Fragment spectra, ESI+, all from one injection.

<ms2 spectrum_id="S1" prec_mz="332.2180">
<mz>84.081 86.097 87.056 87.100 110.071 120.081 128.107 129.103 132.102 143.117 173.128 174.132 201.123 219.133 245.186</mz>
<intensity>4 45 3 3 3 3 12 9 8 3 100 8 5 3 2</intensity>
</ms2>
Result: Tentatively Ser-Ile-Leu, CCC(C)C(NC(=O)C(N)CO)C(=O)NC(CC(C)C)C(=O)O or a related isomer (C15H29N3O5, [M+H]+). Eluted at 183 s.
Peak assignments: 128.107 = C7H14NO+ | 132.102 = C6H14NO2+ | 173.128 = C8H17N2O2+ | 201.123 = C9H17N2O3+
Chance of each structure for C15H29N3O5 [M+H]+: Ser-Ile-Ile, CCC(C)C(NC(=O)C(NC(=O)C(N)CO)C(C)CC)C(=O)O, p=16% | Ser-Ile-Leu, CCC(C)C(NC(=O)C(N)CO)C(=O)NC(CC(C)C)C(=O)O, p=10% | Ser-Leu-Leu, CC(C)CC(NC(=O)C(CC(C)C)NC(=O)C(N)CO)C(=O)O, p=4% | Ser-Leu-Ile, CCC(C)C(NC(=O)C(CC(C)C)NC(=O)C(N)CO)C(=O)O, p=4% | other, p=66%

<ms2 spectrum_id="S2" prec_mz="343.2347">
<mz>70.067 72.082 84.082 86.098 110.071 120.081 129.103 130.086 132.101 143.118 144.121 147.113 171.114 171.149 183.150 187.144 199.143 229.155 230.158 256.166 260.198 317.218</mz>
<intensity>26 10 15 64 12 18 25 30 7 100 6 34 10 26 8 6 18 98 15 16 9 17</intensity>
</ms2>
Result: Fragments with one fitting formula: 171.149 C9H19N2O+, 147.113 C6H15N2O2+, 143.118 C7H15N2O+, 130.086 C6H12NO2+, 110.071 C5H8N3+. Eluted at 184 s.

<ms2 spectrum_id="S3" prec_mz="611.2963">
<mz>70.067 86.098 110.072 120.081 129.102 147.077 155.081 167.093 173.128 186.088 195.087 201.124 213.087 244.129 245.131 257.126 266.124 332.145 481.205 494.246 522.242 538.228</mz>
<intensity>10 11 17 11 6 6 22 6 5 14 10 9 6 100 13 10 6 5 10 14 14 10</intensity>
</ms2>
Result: Fragments with one fitting formula: 167.093 C7H11N4O+, 155.081 C7H11N2O2+. Eluted at 184 s.

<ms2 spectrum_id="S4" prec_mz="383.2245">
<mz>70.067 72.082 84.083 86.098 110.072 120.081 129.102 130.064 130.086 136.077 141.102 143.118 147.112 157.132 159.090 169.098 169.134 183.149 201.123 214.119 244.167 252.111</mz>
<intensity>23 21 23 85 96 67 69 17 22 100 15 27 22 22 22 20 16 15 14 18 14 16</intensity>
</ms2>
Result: Fragments with one fitting formula: 169.134 C9H17N2O+, 143.118 C7H15N2O+, 141.102 C7H13N2O+, 130.086 C6H12NO2+, 130.064 C9H8N+. Often a marker: 130.064 (indole methylene); isomers are possible. Eluted at 188 s.

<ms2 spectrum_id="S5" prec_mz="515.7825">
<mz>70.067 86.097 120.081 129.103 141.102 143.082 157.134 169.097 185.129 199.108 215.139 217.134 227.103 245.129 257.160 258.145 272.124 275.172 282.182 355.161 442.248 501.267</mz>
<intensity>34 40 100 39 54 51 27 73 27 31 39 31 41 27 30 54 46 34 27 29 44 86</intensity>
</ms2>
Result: Fragments with one fitting formula: 169.097 C8H13N2O2+, 157.134 C8H17N2O+. Eluted at 188 s.

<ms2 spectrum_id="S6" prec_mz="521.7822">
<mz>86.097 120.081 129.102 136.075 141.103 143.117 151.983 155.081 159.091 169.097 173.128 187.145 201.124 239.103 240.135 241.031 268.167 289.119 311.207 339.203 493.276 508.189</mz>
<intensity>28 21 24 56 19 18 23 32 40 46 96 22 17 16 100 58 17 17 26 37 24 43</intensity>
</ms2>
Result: Fragments with one fitting formula: 173.128 C8H17N2O2+, 159.091 C10H11N2+, 141.103 C7H13N2O+, 136.075 C8H10NO+. Often a marker: 159.091 (tryptophan immonium), 136.075 (tyrosine immonium); isomers are possible. Eluted at 192 s.

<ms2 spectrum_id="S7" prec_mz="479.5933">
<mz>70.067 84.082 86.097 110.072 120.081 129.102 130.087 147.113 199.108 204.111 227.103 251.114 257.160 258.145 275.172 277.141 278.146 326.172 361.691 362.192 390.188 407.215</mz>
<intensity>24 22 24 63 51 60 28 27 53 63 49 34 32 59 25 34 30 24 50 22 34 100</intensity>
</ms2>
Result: Fragments with one fitting formula: 147.113 C6H15N2O2+, 130.087 C6H12NO2+. Eluted at 193 s.

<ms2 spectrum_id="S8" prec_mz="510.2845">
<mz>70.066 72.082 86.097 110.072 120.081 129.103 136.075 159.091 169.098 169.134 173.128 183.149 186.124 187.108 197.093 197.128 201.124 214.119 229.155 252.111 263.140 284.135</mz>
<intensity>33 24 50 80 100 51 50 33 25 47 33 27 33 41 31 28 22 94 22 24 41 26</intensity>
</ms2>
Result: Fragments with one fitting formula: 169.134 C9H17N2O+, 159.091 C10H11N2+. Often a marker: 159.091 (tryptophan immonium); isomers are possible. Eluted at 195 s.

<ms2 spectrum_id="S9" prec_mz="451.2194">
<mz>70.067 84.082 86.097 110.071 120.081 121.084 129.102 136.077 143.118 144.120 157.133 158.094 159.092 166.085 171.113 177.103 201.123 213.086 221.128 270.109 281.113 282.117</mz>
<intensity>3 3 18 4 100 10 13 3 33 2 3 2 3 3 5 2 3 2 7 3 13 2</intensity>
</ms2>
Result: Ion C21H31N4O7+, likely [M+H]+ of C21H30N4O7; structure open. Eluted at 196 s.
Peak assignments: 143.118 = C7H15N2O+ | 171.113 = C8H15N2O2+ | 221.128 = C12H17N2O2+ | 281.113 = C13H17N2O5+

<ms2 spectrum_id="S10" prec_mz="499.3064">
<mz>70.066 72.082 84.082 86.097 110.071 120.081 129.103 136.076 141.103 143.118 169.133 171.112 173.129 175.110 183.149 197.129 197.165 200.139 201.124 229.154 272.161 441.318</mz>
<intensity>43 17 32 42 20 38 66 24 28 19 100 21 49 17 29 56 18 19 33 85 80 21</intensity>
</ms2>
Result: Fragments with one fitting formula: 143.118 C7H15N2O+, 141.103 C7H13N2O+, 136.076 C8H10NO+. Often a marker: 136.076 (tyrosine immonium); isomers are possible. Eluted at 198 s.

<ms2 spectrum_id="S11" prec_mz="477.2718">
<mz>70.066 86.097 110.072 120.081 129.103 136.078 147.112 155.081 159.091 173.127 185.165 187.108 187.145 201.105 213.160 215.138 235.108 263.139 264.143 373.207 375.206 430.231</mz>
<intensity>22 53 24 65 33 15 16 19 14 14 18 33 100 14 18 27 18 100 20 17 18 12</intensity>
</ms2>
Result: Ion C24H37N4O6+, likely [M+H]+ of C24H36N4O6; structure open. Eluted at 198 s.
Peak assignments: 86.097 = C5H12N+ | 147.112 = C6H15N2O2+ | 155.081 = C7H11N2O2+ | 159.091 = C10H11N2+ | 173.127 = C8H17N2O2+ | 185.165 = C10H21N2O+ | 187.108 = C8H15N2O3+ | 187.145 = C9H19N2O2+ | 213.160 = C11H21N2O2+ | 215.138 = C10H19N2O3+ | 235.108 = C12H15N2O3+ | 263.139 = C14H19N2O3+ | 373.207 = C16H29N4O6+ | 430.231 = C23H32N3O5+ loss of CH5NO
Chance of each structure for C24H36N4O6 [M+H]+: CC(C)CC(NC(=O)C(N)C(C)O)C(=O)NC(Cc1ccccc1)C(=O)N1CCCC1C(=O)O (in silico), p=10% | CCC(C)C(NC(=O)C(N)C(C)O)C(=O)NC(Cc1ccccc1)C(=O)N1CCCC1C(=O)O (in silico), p=8% | other, p=82%

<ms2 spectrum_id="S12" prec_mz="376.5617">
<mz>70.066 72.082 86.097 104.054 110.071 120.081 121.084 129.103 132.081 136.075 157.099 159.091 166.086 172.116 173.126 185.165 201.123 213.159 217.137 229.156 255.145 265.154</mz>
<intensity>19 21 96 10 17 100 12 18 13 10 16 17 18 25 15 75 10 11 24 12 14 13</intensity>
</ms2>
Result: Fragments with one fitting formula: 159.091 C10H11N2+, 132.081 C9H10N+, 110.071 C5H8N3+. Often a marker: 159.091 (tryptophan immonium), 110.071 (histidine immonium); isomers are possible. Eluted at 202 s.

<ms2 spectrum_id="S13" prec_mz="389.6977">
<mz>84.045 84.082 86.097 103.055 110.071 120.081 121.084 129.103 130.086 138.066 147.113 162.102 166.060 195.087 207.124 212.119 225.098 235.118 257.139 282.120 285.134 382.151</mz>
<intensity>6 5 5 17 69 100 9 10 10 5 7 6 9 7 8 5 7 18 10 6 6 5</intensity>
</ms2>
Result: Fragments with one fitting formula: 162.102 C9H12N3+, 147.113 C6H15N2O2+, 130.086 C6H12NO2+, 103.055 C8H7+, 84.045 C4H6NO+. Eluted at 203 s.

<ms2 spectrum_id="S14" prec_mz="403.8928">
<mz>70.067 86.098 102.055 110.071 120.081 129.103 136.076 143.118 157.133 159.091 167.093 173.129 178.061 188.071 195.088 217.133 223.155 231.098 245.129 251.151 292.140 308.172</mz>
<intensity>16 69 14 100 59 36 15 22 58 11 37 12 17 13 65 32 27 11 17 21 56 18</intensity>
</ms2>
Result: Fragments with one fitting formula: 157.133 C8H17N2O+, 143.118 C7H15N2O+, 136.076 C8H10NO+, 102.055 C4H8NO2+. Eluted at 203 s.

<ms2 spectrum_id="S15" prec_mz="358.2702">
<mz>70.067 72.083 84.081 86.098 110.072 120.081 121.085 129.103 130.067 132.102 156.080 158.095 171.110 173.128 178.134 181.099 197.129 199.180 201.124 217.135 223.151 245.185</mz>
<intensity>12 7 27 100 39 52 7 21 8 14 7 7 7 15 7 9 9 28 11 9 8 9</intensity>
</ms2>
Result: The ion is C18H36N3O4+. A better scan would help confirm this. Eluted at 204 s.
Peak assignments: 84.081 = C5H10N+ | 110.072 = C5H8N3+ | 132.102 = C6H14NO2+ | 173.128 = C8H17N2O2+ | 178.134 = C10H16N3+ | 197.129 = C10H17N2O2+ | 199.180 = C11H23N2O+ | 201.124 = C9H17N2O3+ | 245.185 = C12H25N2O3+

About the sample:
Organism or sample type: Mus musculus
Acquired on: impact
Preparation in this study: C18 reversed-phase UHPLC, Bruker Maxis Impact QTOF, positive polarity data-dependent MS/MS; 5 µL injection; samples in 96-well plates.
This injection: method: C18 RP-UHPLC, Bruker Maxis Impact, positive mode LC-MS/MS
